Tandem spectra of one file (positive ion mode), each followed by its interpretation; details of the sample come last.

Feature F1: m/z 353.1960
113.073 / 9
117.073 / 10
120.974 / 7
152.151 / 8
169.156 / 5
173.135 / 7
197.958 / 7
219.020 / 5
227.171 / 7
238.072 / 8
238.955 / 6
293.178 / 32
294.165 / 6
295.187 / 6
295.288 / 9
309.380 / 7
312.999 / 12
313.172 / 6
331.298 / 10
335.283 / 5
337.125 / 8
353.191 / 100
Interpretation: Best ion formula, uncertain: C17H30NaO6+. A better scan would help confirm this. Observed at 5.7 min.

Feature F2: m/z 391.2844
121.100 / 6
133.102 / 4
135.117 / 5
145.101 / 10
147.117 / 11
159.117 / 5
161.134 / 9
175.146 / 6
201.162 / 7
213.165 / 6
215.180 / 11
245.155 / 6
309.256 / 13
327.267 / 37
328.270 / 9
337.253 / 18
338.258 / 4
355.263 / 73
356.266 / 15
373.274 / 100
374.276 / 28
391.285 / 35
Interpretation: [M+H]+ of C24H38O4; best candidate, uncertain: 12-Ketolithocholic acid, CC(CCC(=O)O)C1CCC2C3CCC4CC(O)CCC4(C)C3CC(=O)C12C. Class: Steroids and steroid derivatives. Observed at 5.0 min.
Candidates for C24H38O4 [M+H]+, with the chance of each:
- 12-Ketolithocholic acid, CC(CCC(=O)O)C1CCC2C3CCC4CC(O)CCC4(C)C3CC(=O)C12C: 59%
- CC(CCC(=O)O)C1CCC2C3CCC4CCCCC4(C)C3C(=O)C(O)C12C: 7%
- 3beta-Hydroxy-11-oxo-5beta-cholan-24-oic Acid, CC(CCC(=O)O)C1CCC2C3CCC4CC(O)CCC4(C)C3C(=O)CC12C: 4%
- 3a,7k-chenodeoxy-cholic-acid, CC(CCC(=O)O)C1CCC2C3C(=O)CC4CC(O)CCC4(C)C3CCC12C: 4%
- 7beta-Hydroxy-12-oxo-5beta-cholan-24-oic Acid, CC(CCC(=O)O)C1CCC2C3C(O)CC4CCCCC4(C)C3CC(=O)C12C: 4%
- none of these: 22%
Peaks:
- m/z 121.100 C9H13+
- m/z 133.102 C10H13+
- m/z 135.117 C10H15+
- m/z 145.101 C11H13+
- m/z 147.117 C11H15+
- m/z 159.117 C12H15+
- m/z 215.180 C16H23+ (C8H16O4 lost)
- m/z 309.256 C23H33+ (CH6O4 lost)
- m/z 327.267 C23H35O+ (CH2O2 + H2O lost)
- m/z 337.253 C24H33O+ (3 H2O lost)
- m/z 355.263 C24H35O2+ (2 H2O lost)
- m/z 373.274 C24H37O3+ (H2O lost)
- m/z 391.285 precursor

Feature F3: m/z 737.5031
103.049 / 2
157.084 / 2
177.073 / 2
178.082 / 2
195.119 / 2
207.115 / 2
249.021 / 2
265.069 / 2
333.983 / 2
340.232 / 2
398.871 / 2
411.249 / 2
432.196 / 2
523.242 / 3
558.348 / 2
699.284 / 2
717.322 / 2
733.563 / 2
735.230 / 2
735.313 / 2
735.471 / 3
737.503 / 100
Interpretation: Best ion formula, uncertain: C36H74NaO13+. Another ion of the same compound would help confirm this. Observed at 5.7 min.

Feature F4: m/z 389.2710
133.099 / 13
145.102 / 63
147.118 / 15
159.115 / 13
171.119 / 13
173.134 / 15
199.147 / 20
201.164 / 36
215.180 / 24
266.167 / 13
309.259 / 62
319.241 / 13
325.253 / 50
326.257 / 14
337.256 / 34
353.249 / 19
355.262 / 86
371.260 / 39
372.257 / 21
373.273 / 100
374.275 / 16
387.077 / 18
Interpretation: Composition C24H37O4+; not identified further. Observed at 5.2 min.

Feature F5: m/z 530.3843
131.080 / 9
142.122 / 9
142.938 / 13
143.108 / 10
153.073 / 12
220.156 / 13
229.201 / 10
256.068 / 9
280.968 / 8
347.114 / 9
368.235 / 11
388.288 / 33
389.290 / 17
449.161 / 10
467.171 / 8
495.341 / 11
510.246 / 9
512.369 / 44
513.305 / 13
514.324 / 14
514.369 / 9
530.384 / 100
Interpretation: Best ion formula, uncertain: C32H52NO5+. Observed at 5.7 min.

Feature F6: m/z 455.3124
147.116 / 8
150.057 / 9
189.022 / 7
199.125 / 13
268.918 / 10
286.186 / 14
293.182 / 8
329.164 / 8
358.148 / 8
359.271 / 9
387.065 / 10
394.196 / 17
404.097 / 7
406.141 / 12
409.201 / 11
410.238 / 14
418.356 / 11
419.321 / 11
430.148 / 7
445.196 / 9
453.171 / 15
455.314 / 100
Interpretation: Composition C27H44NaO4+; not identified further. Another ion of the same compound would help confirm this. Some main peaks are unassigned, so the spectrum may be mixed. Observed at 5.4 min.

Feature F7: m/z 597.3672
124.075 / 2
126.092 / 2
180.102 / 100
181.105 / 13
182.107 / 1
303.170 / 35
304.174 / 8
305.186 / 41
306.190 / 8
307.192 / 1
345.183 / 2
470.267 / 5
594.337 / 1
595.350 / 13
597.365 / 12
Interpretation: [M+H]+ of C33H48N4O6, probably Stercobilinogen, CCC1C(=O)NC(Cc2[nH]c(Cc3[nH]c(CC4NC(=O)C(C)C4CC)c(C)c3CCC(=O)O)c(CCC(=O)O)c2C)C1C. Class: Tetrapyrroles and derivatives. Observed at 5.0 min.
Candidates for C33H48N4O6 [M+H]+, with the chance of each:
- Stercobilinogen, CCC1C(=O)NC(Cc2[nH]c(Cc3[nH]c(CC4NC(=O)C(C)C4CC)c(C)c3CCC(=O)O)c(CCC(=O)O)c2C)C1C: 71%
- none of these: 29%
Peaks:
- m/z 180.102 C10H14NO2+
- m/z 303.170 C17H23N2O3+
- m/z 305.186 C17H25N2O3+
- m/z 470.267 C31H36NO3+ (C2H13N3O3 lost)
- m/z 597.365 precursor

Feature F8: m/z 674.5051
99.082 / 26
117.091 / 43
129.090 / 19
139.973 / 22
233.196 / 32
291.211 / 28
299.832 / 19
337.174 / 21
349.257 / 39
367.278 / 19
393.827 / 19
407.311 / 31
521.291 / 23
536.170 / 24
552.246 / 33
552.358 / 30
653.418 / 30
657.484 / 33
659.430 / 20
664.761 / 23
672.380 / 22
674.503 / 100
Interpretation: Best ion formula, uncertain: C33H72NO12+. A better scan would help confirm this. Observed at 5.4 min.

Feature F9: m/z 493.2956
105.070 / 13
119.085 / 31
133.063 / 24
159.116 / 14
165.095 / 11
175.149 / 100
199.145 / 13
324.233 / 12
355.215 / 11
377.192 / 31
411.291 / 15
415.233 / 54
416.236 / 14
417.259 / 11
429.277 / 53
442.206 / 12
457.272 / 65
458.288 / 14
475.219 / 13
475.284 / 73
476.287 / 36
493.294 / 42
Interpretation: Best ion formula, uncertain: C31H41O5+. Observed at 5.6 min.
Peaks:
- m/z 105.070 C8H9+
- m/z 119.085 C9H11+
- m/z 159.116 C12H15+
- m/z 175.149 C13H19+
- m/z 411.291 C27H39O3+ (C4H2O2 lost)
- m/z 429.277 C30H37O2+ (CH2O2 + H2O lost)
- m/z 457.272 C31H37O3+ (2 H2O lost)
- m/z 475.284 C31H39O4+ (H2O lost)
- m/z 493.294 precursor

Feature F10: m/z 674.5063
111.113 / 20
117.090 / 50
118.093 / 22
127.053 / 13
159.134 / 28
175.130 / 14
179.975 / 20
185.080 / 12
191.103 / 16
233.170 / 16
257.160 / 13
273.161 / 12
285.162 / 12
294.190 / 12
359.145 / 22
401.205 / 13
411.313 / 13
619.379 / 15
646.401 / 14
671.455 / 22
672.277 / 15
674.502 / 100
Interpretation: Best ion formula, uncertain: C33H72NO12+. A better scan would help confirm this. Observed at 5.4 min.

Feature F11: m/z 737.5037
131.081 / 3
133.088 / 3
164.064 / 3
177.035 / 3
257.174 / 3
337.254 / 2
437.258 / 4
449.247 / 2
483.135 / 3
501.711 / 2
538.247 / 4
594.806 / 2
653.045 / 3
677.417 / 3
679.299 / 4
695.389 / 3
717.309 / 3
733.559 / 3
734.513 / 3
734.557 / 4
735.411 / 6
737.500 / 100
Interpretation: Composition C36H74NaO13+; not identified further. Another ion of the same compound would help confirm this. Observed at 5.6 min.

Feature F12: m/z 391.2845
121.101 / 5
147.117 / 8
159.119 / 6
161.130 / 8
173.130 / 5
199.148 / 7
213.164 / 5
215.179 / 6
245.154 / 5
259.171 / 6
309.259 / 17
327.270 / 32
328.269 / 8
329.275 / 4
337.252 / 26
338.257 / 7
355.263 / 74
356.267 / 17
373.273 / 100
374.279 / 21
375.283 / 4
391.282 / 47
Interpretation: [M+H]+ of C24H38O4; best candidate, uncertain: 12-Ketolithocholic acid, CC(CCC(=O)O)C1CCC2C3CCC4CC(O)CCC4(C)C3CC(=O)C12C. Class: Steroids and steroid derivatives. Observed at 5.1 min.
Candidates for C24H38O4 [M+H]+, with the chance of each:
- 12-Ketolithocholic acid, CC(CCC(=O)O)C1CCC2C3CCC4CC(O)CCC4(C)C3CC(=O)C12C: 58%
- CC(CCC(=O)O)C1CCC2C3CCC4CCCCC4(C)C3C(=O)C(O)C12C: 7%
- 3beta-Hydroxy-11-oxo-5beta-cholan-24-oic Acid, CC(CCC(=O)O)C1CCC2C3CCC4CC(O)CCC4(C)C3C(=O)CC12C: 4%
- 3a,7k-chenodeoxy-cholic-acid, CC(CCC(=O)O)C1CCC2C3C(=O)CC4CC(O)CCC4(C)C3CCC12C: 4%
- 7beta-Hydroxy-12-oxo-5beta-cholan-24-oic Acid, CC(CCC(=O)O)C1CCC2C3C(O)CC4CCCCC4(C)C3CC(=O)C12C: 4%
- none of these: 23%
Peaks:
- m/z 121.101 C9H13+
- m/z 147.117 C11H15+
- m/z 199.148 C15H19+ (C9H20O4 lost)
- m/z 213.164 C16H21+ (C8H18O4 lost)
- m/z 215.179 C16H23+ (C8H16O4 lost)
- m/z 245.154 C16H21O2+ (C8H18O2 lost)
- m/z 337.252 C24H33O+ (3 H2O lost)
- m/z 355.263 C24H35O2+ (2 H2O lost)
- m/z 373.273 C24H37O3+ (H2O lost)
- m/z 391.282 precursor

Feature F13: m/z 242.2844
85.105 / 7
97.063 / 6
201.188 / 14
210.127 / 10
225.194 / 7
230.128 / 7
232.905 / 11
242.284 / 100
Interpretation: Best ion formula, uncertain: C16H36N+. Observed at 5.5 min.

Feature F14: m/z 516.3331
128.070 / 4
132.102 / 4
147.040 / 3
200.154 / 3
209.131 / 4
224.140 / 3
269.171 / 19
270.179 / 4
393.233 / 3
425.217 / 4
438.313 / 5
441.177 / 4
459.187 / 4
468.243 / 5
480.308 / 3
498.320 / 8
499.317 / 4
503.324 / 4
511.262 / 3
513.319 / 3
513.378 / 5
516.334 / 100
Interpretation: Mass differences fit H2O to 498.320. By mass alone: 132.102 C6H14NO2+. Formula: undetermined. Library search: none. Observed at 5.1 min.

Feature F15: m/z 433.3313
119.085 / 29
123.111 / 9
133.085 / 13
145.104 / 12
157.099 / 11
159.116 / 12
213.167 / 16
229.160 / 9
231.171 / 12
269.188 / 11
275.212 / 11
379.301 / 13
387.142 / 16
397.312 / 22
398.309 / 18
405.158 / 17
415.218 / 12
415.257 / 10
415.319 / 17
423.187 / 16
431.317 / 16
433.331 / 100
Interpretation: Composition C27H45O4+; not identified further. Observed at 5.4 min.

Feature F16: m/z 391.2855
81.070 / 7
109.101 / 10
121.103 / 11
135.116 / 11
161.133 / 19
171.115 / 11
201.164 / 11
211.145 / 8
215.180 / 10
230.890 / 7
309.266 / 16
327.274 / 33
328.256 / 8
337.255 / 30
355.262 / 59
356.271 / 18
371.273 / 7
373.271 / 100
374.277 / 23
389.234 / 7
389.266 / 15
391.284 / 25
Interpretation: Likely formula C24H38O4 ([M+H]+, ion C24H39O4+). Class: Steroids and steroid derivatives. Observed at 5.0 min.
Candidates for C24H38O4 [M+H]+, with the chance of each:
- 12-Ketolithocholic acid, CC(CCC(=O)O)C1CCC2C3CCC4CC(O)CCC4(C)C3CC(=O)C12C: 30%
- 3beta-Hydroxy-11-oxo-5beta-cholan-24-oic Acid, CC(CCC(=O)O)C1CCC2C3CCC4CC(O)CCC4(C)C3C(=O)CC12C: 5%
- 7beta-Hydroxy-12-oxo-5beta-cholan-24-oic Acid, CC(CCC(=O)O)C1CCC2C3C(O)CC4CCCCC4(C)C3CC(=O)C12C: 4%
- CC(CCC(=O)O)C1CCC2C3CC(=O)C4CC(O)CCC4(C)C3CCC12C: 4%
- 3a,7k-chenodeoxy-cholic-acid, CC(CCC(=O)O)C1CCC2C3C(=O)CC4CC(O)CCC4(C)C3CCC12C: 3%
- none of these: 54%
Peaks:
- m/z 81.070 C6H9+
- m/z 109.101 C8H13+
- m/z 135.116 C10H15+
- m/z 161.133 C12H17+
- m/z 201.164 C15H21+ (C9H18O4 lost)
- m/z 215.180 C16H23+ (C8H16O4 lost)
- m/z 355.262 C24H35O2+ (2 H2O lost)
- m/z 356.271 C24H36O2+•
- m/z 373.271 C24H37O3+ (H2O lost)
- m/z 391.284 precursor

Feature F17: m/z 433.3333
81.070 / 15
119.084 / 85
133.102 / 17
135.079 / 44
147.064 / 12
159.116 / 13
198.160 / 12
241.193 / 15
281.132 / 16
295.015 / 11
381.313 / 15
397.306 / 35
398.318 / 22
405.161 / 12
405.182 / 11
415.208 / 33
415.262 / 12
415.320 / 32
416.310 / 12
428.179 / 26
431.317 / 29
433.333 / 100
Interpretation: Composition C27H45O4+; not identified further. A better scan would help confirm this. Observed at 5.4 min.

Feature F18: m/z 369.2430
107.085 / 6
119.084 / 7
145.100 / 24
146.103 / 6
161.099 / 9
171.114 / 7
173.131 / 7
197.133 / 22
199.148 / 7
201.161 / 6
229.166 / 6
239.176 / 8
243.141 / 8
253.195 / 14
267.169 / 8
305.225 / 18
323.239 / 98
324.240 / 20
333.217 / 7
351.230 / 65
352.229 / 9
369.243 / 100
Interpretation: Composition C24H33O3+; not identified further. A better scan would help confirm this. Observed at 5.1 min.
Peaks:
- m/z 107.085 C8H11+
- m/z 145.100 C11H13+
- m/z 173.131 C13H17+ (C11H16O3 lost)
- m/z 197.133 C15H17+ (C9H16O3 lost)
- m/z 199.148 C15H19+ (C9H14O3 lost)
- m/z 253.195 C19H25+ (C5H8O3 lost)
- m/z 305.225 C23H29+ (CH2O2 + H2O lost)
- m/z 351.230 C24H31O2+ (H2O lost)
- m/z 369.243 precursor

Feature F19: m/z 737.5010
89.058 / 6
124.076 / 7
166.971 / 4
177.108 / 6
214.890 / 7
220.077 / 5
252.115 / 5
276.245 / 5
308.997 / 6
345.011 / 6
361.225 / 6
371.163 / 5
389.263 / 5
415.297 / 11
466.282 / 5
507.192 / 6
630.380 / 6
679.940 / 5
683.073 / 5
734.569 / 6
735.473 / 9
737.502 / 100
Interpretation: Best ion formula, uncertain: C36H74NaO13+. Another ion of the same compound would help confirm this. Observed at 5.6 min.

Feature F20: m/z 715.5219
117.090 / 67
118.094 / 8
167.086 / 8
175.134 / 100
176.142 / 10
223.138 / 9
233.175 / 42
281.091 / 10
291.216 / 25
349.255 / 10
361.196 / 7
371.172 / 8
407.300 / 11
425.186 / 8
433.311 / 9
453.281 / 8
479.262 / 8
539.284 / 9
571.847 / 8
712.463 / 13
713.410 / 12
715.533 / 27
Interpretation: Best ion formula, uncertain: C36H75O13+. A better scan would help confirm this. Observed at 5.7 min.
Candidates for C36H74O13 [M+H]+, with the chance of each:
- PPG (12), CC(O)COC(C)COC(C)COC(C)COC(C)COC(C)COC(C)COC(C)COC(C)COC(C)COC(C)COC(C)CO: 31%
- OCCCOCCCOCCCOCCCOCCCOCCCOCCCOCCCOCCCOCCCOCCCOCCCO: 12%
- COCCOCCCOCCCOCCCOCCCOCCCOCCCOCCCOCCCOCCCOCCCOCCCO: 6%
- none of these: 51%
Peaks:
- m/z 117.090 C6H13O2+
- m/z 233.175 C12H25O4+
- m/z 291.216 C15H31O5+
- m/z 407.300 C21H43O7+

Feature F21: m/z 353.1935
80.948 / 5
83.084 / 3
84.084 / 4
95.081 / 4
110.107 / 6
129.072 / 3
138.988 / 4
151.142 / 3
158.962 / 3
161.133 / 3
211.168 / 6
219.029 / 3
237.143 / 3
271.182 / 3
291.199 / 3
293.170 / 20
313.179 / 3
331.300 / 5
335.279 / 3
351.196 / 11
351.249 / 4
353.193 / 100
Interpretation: Best ion formula, uncertain: C17H30NaO6+. Observed at 5.7 min.

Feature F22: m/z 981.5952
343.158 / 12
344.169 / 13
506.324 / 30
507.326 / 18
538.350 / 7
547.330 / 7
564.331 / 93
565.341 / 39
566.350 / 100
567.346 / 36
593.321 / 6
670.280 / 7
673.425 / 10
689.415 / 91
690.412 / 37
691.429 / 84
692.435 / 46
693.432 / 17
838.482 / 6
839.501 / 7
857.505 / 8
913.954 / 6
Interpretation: Best ion formula, uncertain: C46H92N2NaO14P2+. Another ion of the same compound would help confirm this. Observed at 5.4 min.
Peaks:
- m/z 690.412 C31H66NO11P2+

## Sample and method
Organism: Homo sapiens
MS platform: maXis
Study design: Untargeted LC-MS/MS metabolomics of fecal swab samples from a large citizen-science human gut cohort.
Clinical group: unhealthy (not otherwise specified)
Extract: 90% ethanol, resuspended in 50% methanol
Material: feces
Project: AmericanGut3K dataset
Tags: Fecal
